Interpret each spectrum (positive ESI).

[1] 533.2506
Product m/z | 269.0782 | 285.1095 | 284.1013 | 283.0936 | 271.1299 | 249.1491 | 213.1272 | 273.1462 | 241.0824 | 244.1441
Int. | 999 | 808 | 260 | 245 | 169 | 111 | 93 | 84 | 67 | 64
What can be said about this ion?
Formula: undetermined. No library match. It comes off at 5.8 min.

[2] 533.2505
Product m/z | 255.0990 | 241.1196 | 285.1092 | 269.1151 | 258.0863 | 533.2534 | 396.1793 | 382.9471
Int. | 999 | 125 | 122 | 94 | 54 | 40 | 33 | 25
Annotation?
Formula candidates: C30H38NaO7+ (score 0.77, explains 87%). The first would be C30H38O7 as [M+Na]+. If C30H38NaO7+: fragment formulas: 285.1092 C15H18NaO4+, 269.1151 C15H18NaO3+, 255.0990 C14H16NaO3+, 241.1196 C14H18NaO2+. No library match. It comes off at 6.3 min.

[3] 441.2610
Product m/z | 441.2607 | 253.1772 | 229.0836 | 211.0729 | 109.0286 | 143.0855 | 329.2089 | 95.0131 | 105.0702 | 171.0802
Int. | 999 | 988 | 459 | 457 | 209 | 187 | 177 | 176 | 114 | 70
assignment | precursor | C13H26NaO3+ loss of C12H12O2 | C12H14NaO3+ | C12H12NaO2+ | C6H5O2+ | C11H11+ | C19H30NaO3+ loss of C6H8O2 | C5H3O2+ | C8H9+ | C12H11O+
What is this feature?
Tentative composition C25H38NaO5+. Another ion of the same compound would help confirm this. It comes off at 6.6 min.

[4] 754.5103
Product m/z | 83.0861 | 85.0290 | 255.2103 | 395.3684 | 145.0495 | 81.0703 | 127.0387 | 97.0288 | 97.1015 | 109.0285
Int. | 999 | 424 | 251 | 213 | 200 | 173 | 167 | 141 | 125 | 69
assignment | C6H11+ | C4H5O2+ | C19H27+ | C29H47+ | C6H9O4+ | C6H9+ | C6H7O3+ | C5H5O2+ | C7H13+ | C6H5O2+
Annotation?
Tentative composition C41H72NO11+. It comes off at 8.2 min.

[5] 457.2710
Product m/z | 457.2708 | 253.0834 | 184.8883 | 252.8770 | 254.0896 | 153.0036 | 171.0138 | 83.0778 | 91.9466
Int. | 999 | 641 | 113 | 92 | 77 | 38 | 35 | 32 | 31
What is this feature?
Formula candidates: C24H42O6P+ (score 0.18, explains 33%). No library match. It comes off at 9.3 min.

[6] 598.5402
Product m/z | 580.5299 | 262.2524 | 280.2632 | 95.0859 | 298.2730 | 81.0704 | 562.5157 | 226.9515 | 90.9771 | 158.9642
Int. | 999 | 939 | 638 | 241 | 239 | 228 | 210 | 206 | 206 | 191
assignment | C36H70NO4+ loss of H2O | C18H32N+ | C18H34NO+ | C7H11+ | - | C6H9+ | - | - | - | -
Best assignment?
Probably Cer 36:1;O4, C36H71NO5, as [M+H]+. It comes off at 12.6 min.

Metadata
Organism: Stachytarpheta cayennensis
MS platform: Q Exactive
Preparation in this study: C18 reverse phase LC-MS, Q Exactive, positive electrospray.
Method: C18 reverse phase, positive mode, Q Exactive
Extract: methanol-water (4:1)
Material: plant
Latitude and longitude as deposited: 21.63 N, 158.05 W
Data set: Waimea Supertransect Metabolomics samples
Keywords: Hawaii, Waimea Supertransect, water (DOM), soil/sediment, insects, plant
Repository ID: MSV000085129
